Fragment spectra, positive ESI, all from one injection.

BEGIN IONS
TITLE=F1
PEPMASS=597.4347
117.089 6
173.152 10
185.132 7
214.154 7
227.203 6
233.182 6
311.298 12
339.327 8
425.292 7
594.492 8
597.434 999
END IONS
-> Best ion formula, uncertain: C32H62NaO8+. Another ion of the same compound would help confirm this. tR 521 s.

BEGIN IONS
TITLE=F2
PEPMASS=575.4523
86.058 28
116.073 22
117.090 28
144.104 27
171.138 117 C10H19O2+
172.142 22
175.131 24
177.123 25
198.997 33
199.169 799 C12H23O2+
200.171 188
226.918 20
227.200 999 C14H27O2+
228.204 167
255.229 22
311.295 179 C20H39O2+
312.219 21
312.290 26
334.248 28
339.323 26
339.350 20
352.250 41
403.361 33
519.092 28
559.483 40
573.348 28
END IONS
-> Best ion formula, uncertain: C32H63O8+. This scan alone may not settle the call. tR 521 s.
Ranked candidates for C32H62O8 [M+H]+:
  CCCCCCCCCCCC(=O)OCCOCCOCCOCCOCCOC(=O)CCCCCCCCC (10%)
  other (90%)

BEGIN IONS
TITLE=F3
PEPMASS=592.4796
87.044 111 C4H7O2+
99.082 30
101.096 42 C6H13O+
115.111 155 C7H15O+
116.115 32
117.091 235 C6H13O2+
118.094 47
171.140 79
173.154 148 C10H21O2+
174.132 40
175.132 85 C9H19O3+
176.138 34
187.120 30
199.130 35
199.168 999 C12H23O2+
200.171 212
227.201 977 C14H27O2+
228.202 185
229.210 35
233.166 32
234.174 113
255.232 138 C16H31O2+
281.051 30
291.214 33
309.280 33
310.310 36
311.295 352 C20H39O2+
312.302 56
339.321 83
349.270 34
366.289 30
375.293 34
572.477 30
578.111 32
590.446 35
592.480 375 C32H66NO8+ (precursor)
END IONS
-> Best ion formula, uncertain: C32H66NO8+. Another ion of the same compound would help confirm this. tR 521 s.

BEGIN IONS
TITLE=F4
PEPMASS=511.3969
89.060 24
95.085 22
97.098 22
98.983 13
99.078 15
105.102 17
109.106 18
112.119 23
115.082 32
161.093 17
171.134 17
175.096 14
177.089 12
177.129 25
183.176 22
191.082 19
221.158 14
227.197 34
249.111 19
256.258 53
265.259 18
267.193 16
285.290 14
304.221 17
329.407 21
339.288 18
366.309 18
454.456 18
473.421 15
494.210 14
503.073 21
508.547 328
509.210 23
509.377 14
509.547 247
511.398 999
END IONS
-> Best ion formula, uncertain: C28H56NaO6+. This scan alone may not settle the call. tR 522 s.

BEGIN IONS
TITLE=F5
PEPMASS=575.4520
86.059 27
117.090 65 C6H13O2+
133.085 26
167.804 23
171.137 243 C10H19O2+
172.147 20
199.169 909 C12H23O2+
200.171 97
227.200 999 C14H27O2+
228.202 120
255.233 187
256.235 51
311.292 116 C20H39O2+
340.327 28
557.452 22
END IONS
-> [M+H]+ of C32H62O8; probably CCCCCCCCCCCC(=O)OCCOCCOCCOCCOCCOC(=O)CCCCCCCCC or a near isomer. tR 522 s.
Ranked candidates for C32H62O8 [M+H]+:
  CCCCCCCCCCCC(=O)OCCOCCOCCOCCOCCOC(=O)CCCCCCCCC (70%)
  other (30%)

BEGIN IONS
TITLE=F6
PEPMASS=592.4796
89.060 52
109.099 31
115.111 62 C7H15O+
117.091 158 C6H13O2+
135.098 31
157.119 21
171.138 326 C10H19O2+
173.151 87
174.157 36
175.133 142 C9H19O3+
199.169 954 C12H23O2+
200.174 103
210.809 22
227.200 999 C14H27O2+
228.203 167
229.213 23
233.177 80
255.233 251
256.233 27
310.310 40
311.296 285
326.300 20
327.336 30
339.329 26
355.076 31
575.448 31
576.445 39
589.371 30
590.410 27
592.479 499 C32H66NO8+ (precursor)
END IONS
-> Best ion formula, uncertain: C32H66NO8+. Another ion of the same compound would help confirm this. tR 522 s.

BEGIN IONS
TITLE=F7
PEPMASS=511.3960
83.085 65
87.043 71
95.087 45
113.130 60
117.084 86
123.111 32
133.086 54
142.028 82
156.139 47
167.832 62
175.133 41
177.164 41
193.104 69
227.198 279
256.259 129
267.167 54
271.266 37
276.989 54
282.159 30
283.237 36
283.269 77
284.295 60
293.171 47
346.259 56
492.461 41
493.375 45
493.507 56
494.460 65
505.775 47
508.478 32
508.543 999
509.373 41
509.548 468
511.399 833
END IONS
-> Best ion formula, uncertain: C28H56NaO6+. This scan alone may not settle the call. Much of the strong signal is not assigned to this ion. tR 522 s.

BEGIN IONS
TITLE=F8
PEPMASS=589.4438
77.058 44
87.044 97 C4H7O2+
100.041 36
101.096 59 C6H13O+
115.074 37
115.113 64
117.055 72 C5H9O3+
117.091 378 C6H13O2+
121.099 56
133.085 37
160.147 42
171.139 244
172.140 54
173.155 100
175.093 47
175.133 251 C9H19O3+
184.186 36
199.169 818 C12H23O2+
200.174 78
203.164 36
225.147 38
227.145 45
227.201 999 C14H27O2+
228.202 117
233.175 168 C12H25O4+
255.231 352 C16H31O2+
291.215 76 C15H31O5+
307.266 36
331.173 36
334.249 46
349.263 44
466.386 35
512.663 42
531.249 41
586.427 38
587.406 180
END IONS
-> Best ion formula, uncertain: C36H61O6+. This scan alone may not settle the call. tR 522 s.

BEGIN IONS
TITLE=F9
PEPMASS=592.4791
80.973 34
81.032 27
99.080 37
115.110 71
117.053 36
117.089 178
133.087 39
135.099 26
163.177 27
171.139 683
172.141 102
173.154 190 C10H21O2+
175.130 56
176.135 27
199.125 36
199.168 775 C12H23O2+
200.174 80
219.104 27
227.201 999 C14H27O2+
228.203 208
231.158 29
233.168 58
233.198 26
255.232 531 C16H31O2+
256.235 64
307.211 33
309.336 45
310.307 88
311.295 107 C20H39O2+
312.302 35
313.309 36
339.329 43
459.675 28
485.356 34
575.463 33
592.479 636 C32H66NO8+ (precursor)
END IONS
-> Best ion formula, uncertain: C32H66NO8+. Another ion of the same compound would help confirm this. tR 523 s.

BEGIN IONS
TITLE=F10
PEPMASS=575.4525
86.056 35
95.087 35
99.071 25
101.094 27
115.072 32
123.115 34
124.004 27
125.133 25
137.133 24
157.119 25
170.093 27
171.137 639 C10H19O2+
172.140 72
173.140 29
199.170 584 C12H23O2+
200.176 143
227.199 458
228.207 103
233.180 52
255.233 999 C16H31O2+
256.237 70
259.002 27
279.228 28
287.258 35
311.296 52 C20H39O2+
352.251 49
389.343 37
470.320 24
523.461 35
524.453 30
557.431 36
559.479 62
572.257 29
572.411 35
573.361 67
573.424 34
END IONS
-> Best ion formula, uncertain: C32H63O8+. tR 524 s.
Ranked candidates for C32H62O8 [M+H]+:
  CCCCCCCCCCCCCC(=O)OCCOCCOCCOCCOCCOC(=O)CCCCCCC (in silico) (16%)
  other (84%)

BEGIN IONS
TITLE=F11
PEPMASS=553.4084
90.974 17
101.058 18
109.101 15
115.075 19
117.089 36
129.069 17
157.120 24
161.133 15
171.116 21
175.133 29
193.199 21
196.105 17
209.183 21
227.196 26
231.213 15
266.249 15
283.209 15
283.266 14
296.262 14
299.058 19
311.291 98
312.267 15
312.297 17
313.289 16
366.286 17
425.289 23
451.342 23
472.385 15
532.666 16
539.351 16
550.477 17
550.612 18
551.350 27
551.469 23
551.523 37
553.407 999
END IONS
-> Best ion formula, uncertain: C30H58NaO7+. This scan alone may not settle the call. tR 525 s.

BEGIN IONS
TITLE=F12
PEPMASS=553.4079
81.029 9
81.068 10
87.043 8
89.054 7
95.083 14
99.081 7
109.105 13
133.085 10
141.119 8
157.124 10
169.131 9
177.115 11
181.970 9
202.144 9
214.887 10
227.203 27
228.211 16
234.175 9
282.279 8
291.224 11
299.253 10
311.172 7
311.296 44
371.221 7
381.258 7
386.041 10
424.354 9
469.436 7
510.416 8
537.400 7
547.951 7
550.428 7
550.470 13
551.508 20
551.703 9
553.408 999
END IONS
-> Best ion formula, uncertain: C30H58NaO7+. This scan alone may not settle the call. tR 526 s.

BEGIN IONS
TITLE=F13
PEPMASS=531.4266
99.079 41
118.092 30
123.118 28
137.106 33
166.128 34
171.137 61 C10H19O2+
175.101 28
175.130 59
177.116 23
180.897 52
199.169 598 C12H23O2+
200.173 99
201.171 49
208.096 29
226.187 39
227.201 999 C14H27O2+
228.203 127
233.203 42
251.194 40
255.232 105 C16H31O2+
257.258 28
258.175 36
279.166 28
280.259 23
309.274 52
311.249 45
311.294 290 C20H39O2+
312.300 23
321.314 27
349.243 42
368.266 34
419.234 27
475.300 34
483.364 32
511.331 29
529.330 92
END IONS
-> The ion is C30H59O7+. This scan alone may not settle the call. tR 526 s.
Ranked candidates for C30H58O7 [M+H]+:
  CCCCCCCCC(=O)OCC(C)OCC(C)OCC(C)OCC(C)OC(=O)CCCCCCCC (7%)
  CC(C)CCCCCC(=O)OCC(C)OCC(C)OCC(C)OCC(C)OC(=O)CCCCCC(C)C (4%)
  other (89%)

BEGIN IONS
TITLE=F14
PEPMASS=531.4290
87.044 70 C4H7O2+
117.087 114
118.092 65
125.129 57
153.162 103
171.138 368 C10H19O2+
175.132 200 C9H19O3+
179.000 57
180.895 62
198.911 68
199.169 566 C12H23O2+
199.909 92
200.165 62
216.920 49
227.200 782 C14H27O2+
228.209 149
245.029 68
255.176 70
255.231 999 C16H31O2+
291.235 92
293.222 76
315.213 95
409.310 62
472.230 46
528.398 49
528.508 76
528.557 70
529.339 81
529.554 46
END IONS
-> Best ion formula, uncertain: C30H59O7+. This scan alone may not settle the call. tR 527 s.

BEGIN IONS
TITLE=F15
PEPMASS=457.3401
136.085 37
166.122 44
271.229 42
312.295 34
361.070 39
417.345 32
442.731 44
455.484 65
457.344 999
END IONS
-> Best ion formula, uncertain: C28H45N2O3+. This scan alone may not settle the call. tR 528 s.

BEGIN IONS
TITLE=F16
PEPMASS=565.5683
95.083 51
117.093 52
127.149 64 C9H19+
165.171 44
176.132 33
185.096 41
185.122 39
204.162 44
228.216 33
233.175 55
263.201 52 C17H27O2+
265.256 67
266.260 69
281.297 90
282.278 703 C18H36NO+
283.177 41
283.262 185 C18H35O2+
283.285 138
284.266 54
284.315 33
294.756 51
299.307 126
300.314 78
309.325 109 C20H41N2+
310.309 967 C20H40NO+
311.314 148
312.323 75
327.334 117 C20H43N2O+
328.346 58
406.373 36
457.285 35
530.381 36
562.338 73
563.340 37
563.476 48
565.567 999 C36H73N2O2+ (precursor)
END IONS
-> Best ion formula, uncertain: C36H73N2O2+. tR 535 s.
Ranked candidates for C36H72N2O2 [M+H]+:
  N-[2-(hexadecanoylamino)ethyl]octadecanamide, CCCCCCCCCCCCCCCCCC(=O)NCCNC(=O)CCCCCCCCCCCCCCC (18%)
  N-[4-(hexadecanoylamino)butyl]hexadecanamide, CCCCCCCCCCCCCCCC(=O)NCCCCNC(=O)CCCCCCCCCCCCCCC (8%)
  other (74%)

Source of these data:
Species: Homo sapiens
MS platform: maXis impact HD
Preparation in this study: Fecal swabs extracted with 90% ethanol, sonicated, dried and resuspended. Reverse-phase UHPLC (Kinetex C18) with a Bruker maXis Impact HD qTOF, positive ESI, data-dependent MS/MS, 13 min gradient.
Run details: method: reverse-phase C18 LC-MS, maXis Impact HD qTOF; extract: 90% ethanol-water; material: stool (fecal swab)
Data set: American Gut Phase 1 - Metabolomics
